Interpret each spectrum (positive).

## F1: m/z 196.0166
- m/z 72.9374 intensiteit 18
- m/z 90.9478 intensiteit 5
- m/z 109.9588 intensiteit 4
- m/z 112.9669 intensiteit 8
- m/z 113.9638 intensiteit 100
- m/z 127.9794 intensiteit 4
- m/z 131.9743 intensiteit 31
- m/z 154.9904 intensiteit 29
Likely inorganic or metal-containing ion. It comes off at 5.3 min.

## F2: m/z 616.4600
- m/z 57.0340 intensiteit 5 C3H5O+
- m/z 59.0497 intensiteit 100 C3H7O+
- m/z 89.0599 intensiteit 10 C4H9O2+ (*COC(C)CO)
- m/z 117.0911 intensiteit 38 C6H13O2+
- m/z 175.1330 intensiteit 12 C9H19O3+
Likely PPG (10), CC(O)COC(C)COC(C)COC(C)COC(C)COC(C)COC(C)COC(C)COC(C)COC(C)CO (C30H62O11, [M+NH4]+). Likely class: Organooxygen compounds. It comes off at 5.3 min.
Structure candidates for C30H62O11 [M+NH4]+, most likely first: 81% PPG (10), CC(O)COC(C)COC(C)COC(C)COC(C)COC(C)COC(C)COC(C)COC(C)COC(C)CO | 6% CC(O)COC(C)COC(C)COC(C)COC(C)COCC(C)OCC(C)OCC(C)OCC(C)OCC(C)O | 13% not listed

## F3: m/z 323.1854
- m/z 71.0495 intensiteit 10 C4H7O+
- m/z 74.9313 intensiteit 18
- m/z 83.0493 intensiteit 12 C5H7O+
- m/z 84.9600 intensiteit 5
- m/z 115.9574 intensiteit 9
- m/z 133.9680 intensiteit 11
- m/z 149.0598 intensiteit 9 C9H9O2+
- m/z 161.0810 intensiteit 13 C7H13O4+
- m/z 163.1119 intensiteit 100 C11H15O+
- m/z 236.8259 intensiteit 12
- m/z 254.8357 intensiteit 12
- m/z 267.1224 intensiteit 5 C14H19O5+ (C4H8 lost)
- m/z 277.8507 intensiteit 4
- m/z 323.1842 intensiteit 64 C18H27O5+ (precursor)
Ion formula probably C18H27O5+. It comes off at 5.3 min.
Structure candidates for C18H26O5 [M+H]+, most likely first: 14% CC(C)(C)c1cc(CCC(=O)OCC2(CO)COC2)ccc1O (in silico) | 86% not listed

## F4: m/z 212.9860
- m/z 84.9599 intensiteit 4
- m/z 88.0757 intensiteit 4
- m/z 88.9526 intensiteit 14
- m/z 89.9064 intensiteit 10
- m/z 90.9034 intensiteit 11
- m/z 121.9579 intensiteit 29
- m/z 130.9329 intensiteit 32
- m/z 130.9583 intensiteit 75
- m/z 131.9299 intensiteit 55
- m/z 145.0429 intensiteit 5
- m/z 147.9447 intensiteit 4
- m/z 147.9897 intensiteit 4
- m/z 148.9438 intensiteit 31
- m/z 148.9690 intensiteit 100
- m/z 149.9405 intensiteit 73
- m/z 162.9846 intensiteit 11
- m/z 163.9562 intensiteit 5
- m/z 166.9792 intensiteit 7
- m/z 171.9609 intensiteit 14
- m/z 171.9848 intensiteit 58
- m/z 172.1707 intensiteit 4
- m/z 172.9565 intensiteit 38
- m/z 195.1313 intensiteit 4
Likely inorganic or metal-containing ion. It comes off at 5.3 min.

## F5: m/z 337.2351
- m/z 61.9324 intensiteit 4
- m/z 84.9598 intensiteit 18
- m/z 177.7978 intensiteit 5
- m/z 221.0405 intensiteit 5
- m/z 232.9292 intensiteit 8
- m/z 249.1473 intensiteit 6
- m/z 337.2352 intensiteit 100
Ion formula probably C18H34NaO4+. A better scan would help confirm this. It comes off at 5.3 min.

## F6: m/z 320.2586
- m/z 66.9412 intensiteit 1
- m/z 69.0702 intensiteit 2 C5H9+
- m/z 84.9598 intensiteit 6
- m/z 108.9315 intensiteit 1
- m/z 115.0754 intensiteit 3 C6H11O2+
- m/z 129.0909 intensiteit 9 C7H13O2+
- m/z 152.0422 intensiteit 1
- m/z 178.1597 intensiteit 2 C12H20N+
- m/z 214.8674 intensiteit 2
- m/z 232.8779 intensiteit 6
- m/z 255.8961 intensiteit 2
- m/z 260.2377 intensiteit 2 C18H30N+ (C2H4O2 lost)
- m/z 288.2325 intensiteit 27 C19H30NO+ (CH4O lost)
- m/z 302.2122 intensiteit 2
- m/z 320.2585 intensiteit 100 C20H34NO2+ (precursor)
Likely formula C20H33NO2 ([M+H]+, ion C20H34NO2+). It comes off at 5.3 min.

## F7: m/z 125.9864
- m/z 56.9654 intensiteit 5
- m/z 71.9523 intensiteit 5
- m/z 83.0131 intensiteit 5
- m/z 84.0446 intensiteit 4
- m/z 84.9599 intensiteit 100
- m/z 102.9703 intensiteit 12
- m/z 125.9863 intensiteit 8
Likely inorganic or metal-containing ion. It comes off at 5.4 min.

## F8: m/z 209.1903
- m/z 55.0548 intensiteit 4 C4H7+
- m/z 57.0704 intensiteit 13 C4H9+
- m/z 59.0496 intensiteit 4 C3H7O+
- m/z 69.0702 intensiteit 6 C5H9+
- m/z 81.0701 intensiteit 4 C6H9+
- m/z 83.0494 intensiteit 4 C5H7O+
- m/z 83.0857 intensiteit 15 C6H11+
- m/z 84.9599 intensiteit 59
- m/z 85.0649 intensiteit 4 C5H9O+
- m/z 85.1014 intensiteit 25 C6H13+
- m/z 85.9633 intensiteit 9
- m/z 86.9560 intensiteit 4
- m/z 93.0699 intensiteit 5 C7H9+
- m/z 95.0856 intensiteit 21 C7H11+
- m/z 97.1013 intensiteit 3 C7H13+
- m/z 102.9702 intensiteit 7
- m/z 107.0856 intensiteit 14 C8H11+
- m/z 109.1013 intensiteit 11 C8H13+
- m/z 111.0806 intensiteit 7 C7H11O+ (C7H14 lost)
- m/z 117.9596 intensiteit 7
- m/z 121.1013 intensiteit 9 C9H13+ (C5H12O lost)
- m/z 123.1169 intensiteit 3 C9H15+ (C5H10O lost)
- m/z 125.0962 intensiteit 22 C8H13O+ (C6H12 lost)
- m/z 125.9864 intensiteit 13
- m/z 126.9898 intensiteit 4
- m/z 135.1169 intensiteit 23 C10H15+ (C4H10O lost)
- m/z 143.9970 intensiteit 10
- m/z 145.0008 intensiteit 6
- m/z 149.1325 intensiteit 3 C11H17+ (C3H8O lost)
- m/z 153.1275 intensiteit 23 C10H17O+ (C4H8 lost)
- m/z 163.0280 intensiteit 7
- m/z 167.0130 intensiteit 4
- m/z 167.1435 intensiteit 11 C11H19O+ (C3H6 lost)
- m/z 168.0163 intensiteit 3
- m/z 191.1794 intensiteit 6 C14H23+ (H2O lost)
- m/z 209.1902 intensiteit 100 C14H25O+ (precursor)
The ion is C14H25O+. It comes off at 5.4 min.
Structure candidates for C14H26O2 [M+H-H2O]+, most likely first: 30% 2,4,7,9-Tetramethyl-5-decyne-4,7-diol, CC(C)CC(C)(O)C#CC(C)(O)CC(C)C | 70% not listed

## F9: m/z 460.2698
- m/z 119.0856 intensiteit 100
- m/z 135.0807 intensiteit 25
Ranked ion formulas (unconfirmed): C26H38NO6+ (69% of fragment height). Under C26H38NO6+: peaks explained: 135.0807 C9H11O+, 119.0856 C9H11+. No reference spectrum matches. It comes off at 5.4 min.

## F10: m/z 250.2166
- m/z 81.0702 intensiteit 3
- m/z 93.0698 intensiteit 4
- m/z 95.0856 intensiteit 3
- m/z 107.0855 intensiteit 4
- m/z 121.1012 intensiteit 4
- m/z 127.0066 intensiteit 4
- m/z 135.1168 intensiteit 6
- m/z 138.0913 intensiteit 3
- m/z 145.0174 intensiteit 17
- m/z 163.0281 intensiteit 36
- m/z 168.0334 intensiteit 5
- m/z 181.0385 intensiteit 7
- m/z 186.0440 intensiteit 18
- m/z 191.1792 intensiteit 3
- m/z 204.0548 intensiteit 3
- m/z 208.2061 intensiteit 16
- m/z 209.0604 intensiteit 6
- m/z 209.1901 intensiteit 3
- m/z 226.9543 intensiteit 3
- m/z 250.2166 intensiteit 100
The ion is C16H28NO+. This ion alone may not settle the call. It comes off at 5.4 min.

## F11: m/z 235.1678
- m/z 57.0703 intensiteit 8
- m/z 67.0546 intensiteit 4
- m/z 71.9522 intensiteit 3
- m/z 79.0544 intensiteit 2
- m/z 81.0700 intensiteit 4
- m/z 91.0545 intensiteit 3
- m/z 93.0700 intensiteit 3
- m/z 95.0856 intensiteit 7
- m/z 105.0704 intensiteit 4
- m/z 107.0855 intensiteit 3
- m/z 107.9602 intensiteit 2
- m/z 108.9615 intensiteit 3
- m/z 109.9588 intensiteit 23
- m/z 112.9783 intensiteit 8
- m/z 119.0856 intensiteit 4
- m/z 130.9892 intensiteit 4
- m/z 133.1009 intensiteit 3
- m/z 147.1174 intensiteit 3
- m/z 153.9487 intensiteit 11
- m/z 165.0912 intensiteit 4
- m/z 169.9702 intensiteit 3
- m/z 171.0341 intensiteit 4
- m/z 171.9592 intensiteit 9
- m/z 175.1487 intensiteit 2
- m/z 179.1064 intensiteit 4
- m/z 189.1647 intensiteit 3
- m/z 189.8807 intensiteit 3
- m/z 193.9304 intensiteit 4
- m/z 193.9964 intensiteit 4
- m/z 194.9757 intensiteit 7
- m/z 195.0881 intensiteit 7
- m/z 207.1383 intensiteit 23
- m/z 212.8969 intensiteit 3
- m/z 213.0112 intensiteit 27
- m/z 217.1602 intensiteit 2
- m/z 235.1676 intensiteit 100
Losses from the precursor: C4H8 to 179.1064. Small ions: 133.1009 C10H13+, 119.0856 C9H11+, 107.0855 C8H11+, 105.0704 C8H9+, 95.0856 C7H11+, 93.0700 C7H9+, 91.0545 C7H7+, 81.0700 C6H9+, 79.0544 C6H7+, 67.0546 C5H7+, 57.0703 C4H9+. No confident formula. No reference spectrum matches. It comes off at 5.4 min.

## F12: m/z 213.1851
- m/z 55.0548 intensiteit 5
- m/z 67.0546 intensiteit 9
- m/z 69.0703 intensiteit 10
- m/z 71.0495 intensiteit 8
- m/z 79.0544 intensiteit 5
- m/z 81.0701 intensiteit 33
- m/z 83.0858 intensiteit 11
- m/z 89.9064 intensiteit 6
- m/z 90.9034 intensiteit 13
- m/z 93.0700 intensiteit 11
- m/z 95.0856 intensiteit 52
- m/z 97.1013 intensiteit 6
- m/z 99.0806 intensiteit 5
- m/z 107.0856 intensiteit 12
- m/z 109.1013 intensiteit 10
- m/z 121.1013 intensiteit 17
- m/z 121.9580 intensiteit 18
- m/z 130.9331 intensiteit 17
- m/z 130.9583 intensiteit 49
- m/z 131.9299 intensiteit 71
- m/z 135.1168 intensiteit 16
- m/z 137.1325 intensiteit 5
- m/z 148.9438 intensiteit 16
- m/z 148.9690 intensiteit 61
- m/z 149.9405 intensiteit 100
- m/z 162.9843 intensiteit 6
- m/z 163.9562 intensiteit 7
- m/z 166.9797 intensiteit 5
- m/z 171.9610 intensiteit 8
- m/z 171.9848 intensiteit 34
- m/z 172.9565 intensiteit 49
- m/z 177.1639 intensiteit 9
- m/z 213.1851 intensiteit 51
Ion formula probably C13H25O2+. Much of the strong signal is not assigned to this ion. It comes off at 5.4 min.

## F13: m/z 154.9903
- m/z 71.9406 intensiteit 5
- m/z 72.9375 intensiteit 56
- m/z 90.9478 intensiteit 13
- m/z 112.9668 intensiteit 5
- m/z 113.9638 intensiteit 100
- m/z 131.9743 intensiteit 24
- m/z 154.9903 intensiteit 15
Likely inorganic or metal-containing ion. It comes off at 5.4 min.

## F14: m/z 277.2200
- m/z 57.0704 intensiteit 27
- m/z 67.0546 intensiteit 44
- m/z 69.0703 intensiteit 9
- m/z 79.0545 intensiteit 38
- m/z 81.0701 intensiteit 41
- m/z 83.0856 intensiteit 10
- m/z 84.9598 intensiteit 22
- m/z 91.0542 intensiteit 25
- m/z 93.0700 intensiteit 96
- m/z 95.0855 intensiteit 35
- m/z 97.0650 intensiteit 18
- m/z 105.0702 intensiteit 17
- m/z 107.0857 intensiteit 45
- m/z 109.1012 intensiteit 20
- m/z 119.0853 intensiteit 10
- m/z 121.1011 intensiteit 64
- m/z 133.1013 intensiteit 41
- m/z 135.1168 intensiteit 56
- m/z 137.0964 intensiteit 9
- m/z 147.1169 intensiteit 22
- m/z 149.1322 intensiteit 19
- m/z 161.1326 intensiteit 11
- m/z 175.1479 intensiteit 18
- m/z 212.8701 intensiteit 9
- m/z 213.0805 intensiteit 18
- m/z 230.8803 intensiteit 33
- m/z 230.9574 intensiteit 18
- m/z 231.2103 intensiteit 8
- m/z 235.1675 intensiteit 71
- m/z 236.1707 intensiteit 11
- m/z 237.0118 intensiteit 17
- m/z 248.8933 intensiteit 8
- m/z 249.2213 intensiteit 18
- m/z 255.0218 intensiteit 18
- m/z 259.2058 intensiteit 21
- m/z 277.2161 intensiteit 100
Small ions: 69.0703 C5H9+, 67.0546 C5H7+, 57.0704 C4H9+. No confident formula. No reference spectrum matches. It comes off at 5.4 min.

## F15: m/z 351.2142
- m/z 50.9611 intensiteit 4
- m/z 70.9661 intensiteit 4
- m/z 81.0700 intensiteit 5 C6H9+
- m/z 93.1266 intensiteit 4
- m/z 112.0164 intensiteit 5 C5H4O3+•
- m/z 123.0440 intensiteit 30 C7H7O2+
- m/z 165.0063 intensiteit 5
- m/z 263.1613 intensiteit 39 C14H24NaO3+ (C4H8O2 lost)
- m/z 332.2580 intensiteit 32
- m/z 333.2039 intensiteit 21 C18H30NaO4+ (H2O lost)
- m/z 333.2485 intensiteit 5
- m/z 333.2557 intensiteit 5
- m/z 351.2143 intensiteit 100 C18H32NaO5+ (precursor)
Ion formula probably C18H32NaO5+. It comes off at 5.4 min.
Structure candidates for C18H32O5 [M+Na]+, most likely first: 10% CCCCCC1CCCCCC(O)CC(O)C(O)C=CC(=O)O1 | 90% not listed

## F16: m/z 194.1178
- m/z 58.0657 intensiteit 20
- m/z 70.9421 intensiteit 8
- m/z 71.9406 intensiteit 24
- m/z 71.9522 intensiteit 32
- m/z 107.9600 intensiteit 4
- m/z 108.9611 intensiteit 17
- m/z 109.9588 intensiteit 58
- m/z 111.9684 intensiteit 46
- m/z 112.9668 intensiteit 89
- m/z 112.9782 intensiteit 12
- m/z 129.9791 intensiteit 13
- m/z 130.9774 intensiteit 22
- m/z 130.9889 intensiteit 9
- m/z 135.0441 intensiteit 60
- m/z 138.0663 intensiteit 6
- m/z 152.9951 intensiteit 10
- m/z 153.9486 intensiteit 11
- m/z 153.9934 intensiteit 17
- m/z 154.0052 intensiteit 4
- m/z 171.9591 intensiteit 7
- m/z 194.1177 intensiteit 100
The ion is C11H16NO2+. A better scan would help confirm this. Much of the strong signal is not assigned to this ion. It comes off at 5.4 min.

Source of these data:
Sample origin: Mus musculus
Acquired on: Q Exactive
Study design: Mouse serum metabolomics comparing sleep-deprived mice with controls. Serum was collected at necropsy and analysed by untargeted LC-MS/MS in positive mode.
This injection: extract: methanol-water (4:1); method: C18 reverse phase, positive mode, Q Exactive; strain: C57BL/6N; treatment: sleep deprivation; material: serum
Project: ONR Primary - plasma
Repository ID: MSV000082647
